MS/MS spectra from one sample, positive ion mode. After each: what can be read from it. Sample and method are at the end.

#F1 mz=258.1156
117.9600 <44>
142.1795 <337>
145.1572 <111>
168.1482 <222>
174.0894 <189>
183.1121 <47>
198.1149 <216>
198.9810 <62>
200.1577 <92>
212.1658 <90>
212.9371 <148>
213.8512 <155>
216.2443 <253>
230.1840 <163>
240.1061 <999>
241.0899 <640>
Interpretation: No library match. No formula scored well. Losses from the precursor: NH3 to 241.0899, H2O to 240.1061. Eluted at 52 s.

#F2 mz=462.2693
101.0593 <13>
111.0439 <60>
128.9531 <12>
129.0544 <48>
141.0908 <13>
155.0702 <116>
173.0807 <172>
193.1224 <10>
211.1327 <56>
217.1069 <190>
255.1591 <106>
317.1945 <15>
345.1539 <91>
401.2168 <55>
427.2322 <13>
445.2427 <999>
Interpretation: Likely formula C22H36O9 ([M+NH4]+, ion C22H40NO9+). Confidence 0.82. Eluted at 216 s.
Peaks: 111.0439: C6H7O2+; 129.0544: C6H9O3+; 155.0702: C8H11O3+; 173.0807: C8H13O4+; 211.1327: C12H19O3+; 217.1069: C10H17O5+; 255.1591: C14H23O4+; 345.1539: C16H25O8+; 401.2168: C20H33O8+ (loss of C2H7NO); 445.2427: C22H37O9+ (loss of NH3)

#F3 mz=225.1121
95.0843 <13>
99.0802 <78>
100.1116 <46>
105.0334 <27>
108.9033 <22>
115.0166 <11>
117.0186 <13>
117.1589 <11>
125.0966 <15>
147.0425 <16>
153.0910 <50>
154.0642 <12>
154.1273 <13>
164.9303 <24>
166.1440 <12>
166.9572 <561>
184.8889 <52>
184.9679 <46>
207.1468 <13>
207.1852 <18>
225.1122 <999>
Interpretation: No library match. No formula scored well. Small ions: 153.0910 C9H13O2+, 99.0802 C6H11O+. Eluted at 224 s.

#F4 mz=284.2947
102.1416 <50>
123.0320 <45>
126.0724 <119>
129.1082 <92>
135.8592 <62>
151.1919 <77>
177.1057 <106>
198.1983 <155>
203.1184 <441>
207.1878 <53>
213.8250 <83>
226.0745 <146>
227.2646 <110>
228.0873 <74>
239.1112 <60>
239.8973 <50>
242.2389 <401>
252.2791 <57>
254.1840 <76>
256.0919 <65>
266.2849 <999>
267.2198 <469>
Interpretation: Tentative composition C18H38NO+. Eluted at 613 s.

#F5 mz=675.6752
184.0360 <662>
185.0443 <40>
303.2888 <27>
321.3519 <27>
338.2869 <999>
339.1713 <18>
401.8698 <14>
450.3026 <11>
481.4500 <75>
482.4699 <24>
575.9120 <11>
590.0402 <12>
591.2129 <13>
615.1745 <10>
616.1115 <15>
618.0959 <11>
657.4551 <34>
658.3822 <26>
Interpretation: Tentative composition C44H87N2O2+. This ion alone may not settle the call. Eluted at 834 s.

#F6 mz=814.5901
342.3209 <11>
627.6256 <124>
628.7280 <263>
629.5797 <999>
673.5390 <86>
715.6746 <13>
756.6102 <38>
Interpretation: Tentative composition C45H85NO9P+. A better scan would help confirm this. Confidence 0.61. Eluted at 1047 s.
Peaks: 673.5390: C42H73O6+

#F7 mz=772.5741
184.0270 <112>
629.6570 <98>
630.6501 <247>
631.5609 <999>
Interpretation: Tentative composition C43H81NO8P+. What was isolated is the M+2 isotope of that ion. Eluted at 1300 s.

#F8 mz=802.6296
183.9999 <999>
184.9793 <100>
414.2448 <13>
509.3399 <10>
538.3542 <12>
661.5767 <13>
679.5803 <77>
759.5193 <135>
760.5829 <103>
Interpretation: Tentative composition C45H89NO8P+. Confidence 0.72. Eluted at 1359 s.
Peaks: 183.9999: C3H7NO6P+; 679.5803: C42H80O4P+; 760.5829: C42H83NO8P+ (loss of C3H6)

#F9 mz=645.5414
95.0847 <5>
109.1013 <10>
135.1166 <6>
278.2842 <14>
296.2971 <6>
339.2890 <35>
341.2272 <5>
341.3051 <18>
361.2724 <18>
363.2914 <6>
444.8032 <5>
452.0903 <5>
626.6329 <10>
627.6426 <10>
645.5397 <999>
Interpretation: Likely formula C39H74O5 ([M+Na]+, ion C39H74NaO5+). Eluted at 1458 s.

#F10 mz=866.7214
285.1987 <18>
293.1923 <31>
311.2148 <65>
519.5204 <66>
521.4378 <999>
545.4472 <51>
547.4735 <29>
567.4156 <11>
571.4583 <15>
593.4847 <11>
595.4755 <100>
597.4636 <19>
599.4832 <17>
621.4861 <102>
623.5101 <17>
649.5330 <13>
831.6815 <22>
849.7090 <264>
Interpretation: Tentative composition C55H96NO6+. Eluted at 1568 s.

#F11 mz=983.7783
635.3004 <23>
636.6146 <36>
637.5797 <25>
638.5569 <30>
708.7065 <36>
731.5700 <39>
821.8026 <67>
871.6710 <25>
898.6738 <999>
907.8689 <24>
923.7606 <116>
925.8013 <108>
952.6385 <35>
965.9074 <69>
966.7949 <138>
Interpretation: The ion is C63H103N2O6+. This ion alone may not settle the call. Eluted at 1568 s.

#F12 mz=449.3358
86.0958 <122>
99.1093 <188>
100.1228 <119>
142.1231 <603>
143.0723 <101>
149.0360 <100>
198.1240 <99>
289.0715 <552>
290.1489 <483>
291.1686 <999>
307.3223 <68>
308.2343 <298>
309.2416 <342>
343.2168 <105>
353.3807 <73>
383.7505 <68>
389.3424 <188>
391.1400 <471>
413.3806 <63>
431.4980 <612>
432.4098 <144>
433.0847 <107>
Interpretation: Tentative composition C26H45N2O4+. Eluted at 1742 s.

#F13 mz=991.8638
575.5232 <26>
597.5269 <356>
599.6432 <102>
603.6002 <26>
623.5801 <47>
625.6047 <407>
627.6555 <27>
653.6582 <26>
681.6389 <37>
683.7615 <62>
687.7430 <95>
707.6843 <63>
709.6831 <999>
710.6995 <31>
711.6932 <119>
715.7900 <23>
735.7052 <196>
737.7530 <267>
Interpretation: Tentative composition C63H116NaO6+. Eluted at 1756 s.

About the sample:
Organism or sample type: Homo sapiens
Mass spectrometer: LTQ Orbitrap Velos
Strain: Huh7 cell line
Treatment: Zika virus infection
Method: positive ion mode lipidomics, LC-MS/MS
Time: 24 h post infection
Material: cultured cells (lipid extract)
Project: A global lipid map defines a network essential for Zika virus replication
Keywords: lipidomics, Zika virus
Accession: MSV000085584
